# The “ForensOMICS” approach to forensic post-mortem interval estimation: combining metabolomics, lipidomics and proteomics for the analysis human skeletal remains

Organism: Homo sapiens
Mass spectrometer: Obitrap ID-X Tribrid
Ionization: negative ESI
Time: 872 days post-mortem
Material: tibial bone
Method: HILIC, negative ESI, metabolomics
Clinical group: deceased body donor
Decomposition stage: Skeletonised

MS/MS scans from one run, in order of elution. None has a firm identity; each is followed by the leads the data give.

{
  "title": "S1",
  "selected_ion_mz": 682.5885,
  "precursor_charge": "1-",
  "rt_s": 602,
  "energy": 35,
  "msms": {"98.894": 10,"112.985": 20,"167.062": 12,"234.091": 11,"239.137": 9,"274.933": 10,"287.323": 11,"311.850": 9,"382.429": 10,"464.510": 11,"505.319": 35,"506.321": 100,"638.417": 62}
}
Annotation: Ion formula probably C42H81ClNO3-. Another ion of the same compound would help confirm this. Much of the strong signal is not assigned to this ion.

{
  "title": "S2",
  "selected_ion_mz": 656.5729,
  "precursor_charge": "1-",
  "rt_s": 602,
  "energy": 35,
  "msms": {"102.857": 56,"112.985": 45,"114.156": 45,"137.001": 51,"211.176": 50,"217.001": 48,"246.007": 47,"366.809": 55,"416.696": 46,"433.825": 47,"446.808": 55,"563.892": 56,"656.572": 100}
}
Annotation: Ion formula probably C40H79ClNO3-. Another ion of the same compound would help confirm this. Much of the strong signal is not assigned to this ion.

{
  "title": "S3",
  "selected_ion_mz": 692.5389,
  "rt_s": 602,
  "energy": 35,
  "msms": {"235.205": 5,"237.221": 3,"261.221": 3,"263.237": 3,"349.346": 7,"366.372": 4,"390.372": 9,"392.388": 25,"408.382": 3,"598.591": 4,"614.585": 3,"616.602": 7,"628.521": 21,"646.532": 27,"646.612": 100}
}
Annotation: Reads as inorganic or metal-containing ion. This scan alone may not settle the call. The spectrum may be mixed.

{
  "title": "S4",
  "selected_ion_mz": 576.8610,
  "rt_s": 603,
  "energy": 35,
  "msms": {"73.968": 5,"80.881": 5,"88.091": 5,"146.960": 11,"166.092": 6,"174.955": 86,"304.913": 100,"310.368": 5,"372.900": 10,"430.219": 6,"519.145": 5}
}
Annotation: Reads as inorganic or metal-containing ion.

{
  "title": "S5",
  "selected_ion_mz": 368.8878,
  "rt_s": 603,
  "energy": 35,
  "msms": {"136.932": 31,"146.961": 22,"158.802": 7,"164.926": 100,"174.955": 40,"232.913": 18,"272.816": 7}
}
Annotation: Reads as inorganic or metal-containing ion. The spectrum may be mixed.

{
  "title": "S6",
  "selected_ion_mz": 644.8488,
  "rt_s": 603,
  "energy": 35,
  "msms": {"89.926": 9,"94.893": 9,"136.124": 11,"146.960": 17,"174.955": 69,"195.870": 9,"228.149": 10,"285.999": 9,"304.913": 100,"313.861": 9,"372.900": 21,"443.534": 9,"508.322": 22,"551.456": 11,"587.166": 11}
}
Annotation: Reads as inorganic or metal-containing ion.

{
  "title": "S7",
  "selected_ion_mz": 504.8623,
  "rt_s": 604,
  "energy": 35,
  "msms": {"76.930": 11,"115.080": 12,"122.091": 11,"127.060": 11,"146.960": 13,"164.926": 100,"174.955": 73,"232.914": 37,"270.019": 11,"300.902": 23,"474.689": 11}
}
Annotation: Reads as inorganic or metal-containing ion.

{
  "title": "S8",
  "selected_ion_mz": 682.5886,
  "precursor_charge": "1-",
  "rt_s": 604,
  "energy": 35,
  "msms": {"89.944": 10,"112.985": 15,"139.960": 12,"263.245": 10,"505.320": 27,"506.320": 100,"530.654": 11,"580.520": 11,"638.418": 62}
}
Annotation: Ion formula probably C42H81ClNO3-. Another ion of the same compound would help confirm this. Much of the strong signal is not assigned to this ion.

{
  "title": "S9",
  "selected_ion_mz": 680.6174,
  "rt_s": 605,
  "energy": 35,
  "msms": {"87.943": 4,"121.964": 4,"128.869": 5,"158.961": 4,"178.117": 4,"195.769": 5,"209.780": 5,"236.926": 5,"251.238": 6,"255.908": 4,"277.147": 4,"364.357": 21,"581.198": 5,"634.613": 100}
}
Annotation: Composition C42H82NO5-; not identified further. Likely class: Sphingolipids. This scan alone may not settle the call.
Peaks: 634.613 C41H80NO3- loss of CH2O2; 364.357 C24H46NO-; 251.238 C17H31O-

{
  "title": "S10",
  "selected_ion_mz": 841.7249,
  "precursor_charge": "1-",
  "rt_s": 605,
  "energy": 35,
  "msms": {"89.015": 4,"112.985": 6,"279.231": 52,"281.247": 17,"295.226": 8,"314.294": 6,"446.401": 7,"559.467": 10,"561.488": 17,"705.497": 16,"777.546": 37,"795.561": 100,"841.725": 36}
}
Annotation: Ion formula probably C54H97O6-. Much of the strong signal is not assigned to this ion.

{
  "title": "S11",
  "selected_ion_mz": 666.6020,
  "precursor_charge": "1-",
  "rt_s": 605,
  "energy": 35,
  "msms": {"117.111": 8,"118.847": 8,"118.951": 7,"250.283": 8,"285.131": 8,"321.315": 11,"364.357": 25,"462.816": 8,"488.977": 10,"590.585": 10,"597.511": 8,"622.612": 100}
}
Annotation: Reads as inorganic or metal-containing ion.

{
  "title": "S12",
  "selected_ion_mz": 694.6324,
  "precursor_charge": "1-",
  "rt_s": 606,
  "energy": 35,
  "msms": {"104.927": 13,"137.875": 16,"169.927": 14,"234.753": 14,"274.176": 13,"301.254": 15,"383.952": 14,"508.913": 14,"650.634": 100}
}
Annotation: Reads as inorganic or metal-containing ion.

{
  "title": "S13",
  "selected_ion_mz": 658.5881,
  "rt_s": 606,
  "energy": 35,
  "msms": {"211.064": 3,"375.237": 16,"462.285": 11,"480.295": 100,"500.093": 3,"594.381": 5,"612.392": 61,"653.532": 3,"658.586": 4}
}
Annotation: Ion formula probably C40H81ClNO3-. Another ion of the same compound would help confirm this. Much of the strong signal is not assigned to this ion.

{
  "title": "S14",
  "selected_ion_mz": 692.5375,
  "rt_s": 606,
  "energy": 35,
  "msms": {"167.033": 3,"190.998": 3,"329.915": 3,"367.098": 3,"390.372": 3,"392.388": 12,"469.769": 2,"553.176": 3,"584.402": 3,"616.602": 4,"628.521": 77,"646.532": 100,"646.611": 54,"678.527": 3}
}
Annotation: Reads as inorganic or metal-containing ion. This scan alone may not settle the call. The spectrum may be mixed.

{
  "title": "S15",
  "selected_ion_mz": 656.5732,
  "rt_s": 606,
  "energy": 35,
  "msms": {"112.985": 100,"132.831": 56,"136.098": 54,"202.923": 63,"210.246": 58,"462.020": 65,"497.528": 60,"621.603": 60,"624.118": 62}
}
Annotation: Ion formula probably C40H79ClNO3-. Another ion of the same compound would help confirm this. Much of the strong signal is not assigned to this ion.

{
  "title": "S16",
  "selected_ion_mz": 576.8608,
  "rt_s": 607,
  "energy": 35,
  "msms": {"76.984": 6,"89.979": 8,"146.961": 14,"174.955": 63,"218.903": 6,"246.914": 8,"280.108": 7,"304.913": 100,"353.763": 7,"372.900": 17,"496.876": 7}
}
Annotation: Reads as inorganic or metal-containing ion.

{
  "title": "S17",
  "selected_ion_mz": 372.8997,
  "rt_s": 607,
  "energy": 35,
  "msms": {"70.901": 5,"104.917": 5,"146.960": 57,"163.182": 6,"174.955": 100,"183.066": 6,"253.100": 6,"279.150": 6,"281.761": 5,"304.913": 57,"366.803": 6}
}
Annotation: Reads as inorganic or metal-containing ion.

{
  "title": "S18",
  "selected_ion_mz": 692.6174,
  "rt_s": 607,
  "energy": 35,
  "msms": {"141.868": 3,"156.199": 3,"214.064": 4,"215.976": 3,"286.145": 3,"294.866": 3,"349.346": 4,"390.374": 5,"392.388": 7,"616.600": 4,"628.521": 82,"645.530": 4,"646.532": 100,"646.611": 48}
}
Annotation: Composition C43H82NO5-; not identified further. Much of the strong signal is not assigned to this ion.

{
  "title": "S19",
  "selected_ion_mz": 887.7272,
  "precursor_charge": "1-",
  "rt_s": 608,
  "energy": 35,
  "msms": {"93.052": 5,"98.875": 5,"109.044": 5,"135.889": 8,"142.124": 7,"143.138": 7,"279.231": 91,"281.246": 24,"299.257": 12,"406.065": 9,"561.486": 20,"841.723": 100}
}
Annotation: Ion formula probably C55H99O8-.
Peaks: 841.723 C54H97O6- loss of CH2O2; 561.486 C36H65O4-; 299.257 C18H35O3-; 281.246 C18H33O2-; 279.231 C18H31O2-
